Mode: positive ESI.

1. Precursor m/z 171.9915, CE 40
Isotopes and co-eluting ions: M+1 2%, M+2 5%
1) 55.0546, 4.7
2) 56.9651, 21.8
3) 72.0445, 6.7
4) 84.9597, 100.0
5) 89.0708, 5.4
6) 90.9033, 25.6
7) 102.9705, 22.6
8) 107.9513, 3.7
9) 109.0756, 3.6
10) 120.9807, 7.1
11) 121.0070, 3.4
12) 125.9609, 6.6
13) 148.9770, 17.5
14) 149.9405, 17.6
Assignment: Reads as inorganic or metal-containing ion. Eluted at 1.5 min.

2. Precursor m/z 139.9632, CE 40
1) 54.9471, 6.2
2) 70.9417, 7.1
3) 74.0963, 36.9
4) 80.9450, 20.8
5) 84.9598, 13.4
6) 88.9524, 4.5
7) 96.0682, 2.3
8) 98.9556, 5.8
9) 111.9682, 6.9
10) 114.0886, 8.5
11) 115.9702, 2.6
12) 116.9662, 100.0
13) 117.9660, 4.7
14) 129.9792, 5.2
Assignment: Reads as inorganic or metal-containing ion. The spectrum may be mixed. Eluted at 1.4 min.

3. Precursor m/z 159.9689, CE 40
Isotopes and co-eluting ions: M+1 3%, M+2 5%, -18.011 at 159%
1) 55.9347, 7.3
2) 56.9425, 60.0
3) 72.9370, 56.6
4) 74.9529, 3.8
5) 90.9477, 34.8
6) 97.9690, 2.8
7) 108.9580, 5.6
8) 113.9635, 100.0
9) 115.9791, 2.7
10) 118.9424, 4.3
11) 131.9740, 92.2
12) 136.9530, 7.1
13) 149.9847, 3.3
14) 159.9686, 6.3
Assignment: Reads as inorganic or metal-containing ion. Eluted at 1.5 min.

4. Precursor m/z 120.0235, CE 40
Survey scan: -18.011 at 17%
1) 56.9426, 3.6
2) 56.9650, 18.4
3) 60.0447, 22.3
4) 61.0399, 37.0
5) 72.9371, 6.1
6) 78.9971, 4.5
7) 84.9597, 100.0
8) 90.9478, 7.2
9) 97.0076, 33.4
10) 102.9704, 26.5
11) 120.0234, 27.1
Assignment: Reads as inorganic or metal-containing ion. Eluted at 1.5 min.

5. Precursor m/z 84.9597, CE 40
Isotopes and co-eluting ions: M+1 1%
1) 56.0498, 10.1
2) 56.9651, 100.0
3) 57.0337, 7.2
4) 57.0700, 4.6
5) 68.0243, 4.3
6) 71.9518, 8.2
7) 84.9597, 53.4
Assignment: Losses from the precursor: CO to 56.9651. No confident formula. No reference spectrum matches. Eluted at 1.5 min.

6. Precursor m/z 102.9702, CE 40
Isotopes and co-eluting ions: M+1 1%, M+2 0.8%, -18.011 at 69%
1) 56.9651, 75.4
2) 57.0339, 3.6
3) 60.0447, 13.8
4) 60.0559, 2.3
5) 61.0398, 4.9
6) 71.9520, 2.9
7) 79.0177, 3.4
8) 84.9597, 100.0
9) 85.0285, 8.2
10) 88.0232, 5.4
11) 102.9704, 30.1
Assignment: Losses from the precursor: H2O to 84.9597, CH2O2 to 56.9651. No confident formula. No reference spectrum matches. Eluted at 1.5 min.

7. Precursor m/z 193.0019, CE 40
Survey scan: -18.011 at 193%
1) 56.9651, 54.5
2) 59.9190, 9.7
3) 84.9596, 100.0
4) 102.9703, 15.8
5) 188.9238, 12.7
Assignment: Probably not a sample metabolite as such: calcium adduct ion, CaC4H9O6+. Eluted at 1.4 min.

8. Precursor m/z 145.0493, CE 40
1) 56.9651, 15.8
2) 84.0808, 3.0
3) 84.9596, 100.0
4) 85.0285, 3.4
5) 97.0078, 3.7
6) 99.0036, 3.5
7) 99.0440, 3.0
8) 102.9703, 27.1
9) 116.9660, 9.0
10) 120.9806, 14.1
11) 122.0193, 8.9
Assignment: Best ion formula, uncertain: C6H9O4+. Much of the strong signal is not assigned to this ion. The spectrum may be mixed. Eluted at 1.5 min.

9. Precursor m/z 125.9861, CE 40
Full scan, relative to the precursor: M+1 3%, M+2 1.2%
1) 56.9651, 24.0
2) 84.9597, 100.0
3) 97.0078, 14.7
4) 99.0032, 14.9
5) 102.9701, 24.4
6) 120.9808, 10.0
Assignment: Reads as inorganic or metal-containing ion. Eluted at 1.5 min.

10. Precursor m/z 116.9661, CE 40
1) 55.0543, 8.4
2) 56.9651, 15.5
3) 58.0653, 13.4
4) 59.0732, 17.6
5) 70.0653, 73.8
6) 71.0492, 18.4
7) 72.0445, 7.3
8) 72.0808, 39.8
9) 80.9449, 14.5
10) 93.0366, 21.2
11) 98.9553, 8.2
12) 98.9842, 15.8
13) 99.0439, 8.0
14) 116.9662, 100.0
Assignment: No confident formula. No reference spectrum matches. The spectrum may be mixed. Eluted at 1.5 min.

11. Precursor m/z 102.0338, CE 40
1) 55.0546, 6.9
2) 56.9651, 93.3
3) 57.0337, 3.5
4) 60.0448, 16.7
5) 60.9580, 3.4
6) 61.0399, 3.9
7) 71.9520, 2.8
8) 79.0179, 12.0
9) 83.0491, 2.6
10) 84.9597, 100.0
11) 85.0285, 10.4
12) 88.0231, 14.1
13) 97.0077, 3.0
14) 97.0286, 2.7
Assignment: No confident formula. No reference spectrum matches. The spectrum may be mixed. Eluted at 1.5 min.

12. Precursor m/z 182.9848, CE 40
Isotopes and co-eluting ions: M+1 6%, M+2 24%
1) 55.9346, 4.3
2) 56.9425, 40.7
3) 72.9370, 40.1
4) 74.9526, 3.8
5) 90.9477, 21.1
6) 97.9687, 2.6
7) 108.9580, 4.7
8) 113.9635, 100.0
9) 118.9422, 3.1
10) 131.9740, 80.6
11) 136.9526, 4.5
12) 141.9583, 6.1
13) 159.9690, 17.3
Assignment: Reads as inorganic or metal-containing ion. Eluted at 1.5 min.

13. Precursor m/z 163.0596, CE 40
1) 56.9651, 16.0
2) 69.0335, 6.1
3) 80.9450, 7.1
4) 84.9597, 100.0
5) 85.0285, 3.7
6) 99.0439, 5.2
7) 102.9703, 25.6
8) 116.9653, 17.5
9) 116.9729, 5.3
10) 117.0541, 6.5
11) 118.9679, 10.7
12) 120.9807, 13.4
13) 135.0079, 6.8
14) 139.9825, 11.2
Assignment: Best ion formula, uncertain: C6H11O5+. Much of the strong signal is not assigned to this ion. The spectrum may be mixed. Eluted at 1.5 min.

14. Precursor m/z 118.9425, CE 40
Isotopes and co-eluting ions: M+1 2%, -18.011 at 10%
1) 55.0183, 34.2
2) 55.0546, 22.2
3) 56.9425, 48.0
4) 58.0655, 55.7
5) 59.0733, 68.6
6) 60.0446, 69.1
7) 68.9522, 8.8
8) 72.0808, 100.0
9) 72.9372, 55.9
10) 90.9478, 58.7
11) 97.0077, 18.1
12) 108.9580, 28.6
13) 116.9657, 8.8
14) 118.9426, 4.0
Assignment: Probably not a sample metabolite as such: iron adduct ion, FeCH3O3+. Eluted at 1.5 min.

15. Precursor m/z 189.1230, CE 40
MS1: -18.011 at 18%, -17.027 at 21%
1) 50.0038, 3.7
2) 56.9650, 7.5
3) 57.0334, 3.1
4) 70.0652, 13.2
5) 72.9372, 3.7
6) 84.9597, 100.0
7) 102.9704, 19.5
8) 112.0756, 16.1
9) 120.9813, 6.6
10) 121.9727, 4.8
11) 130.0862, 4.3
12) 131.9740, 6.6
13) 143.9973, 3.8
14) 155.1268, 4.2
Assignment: Best ion formula, uncertain: C8H17N2O3+. Much of the strong signal is not assigned to this ion. Eluted at 1.5 min.

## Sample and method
Species: Canis lupus familiaris
Acquired on: Thermo Q Exactive Orbitrap
Material: serum
Sample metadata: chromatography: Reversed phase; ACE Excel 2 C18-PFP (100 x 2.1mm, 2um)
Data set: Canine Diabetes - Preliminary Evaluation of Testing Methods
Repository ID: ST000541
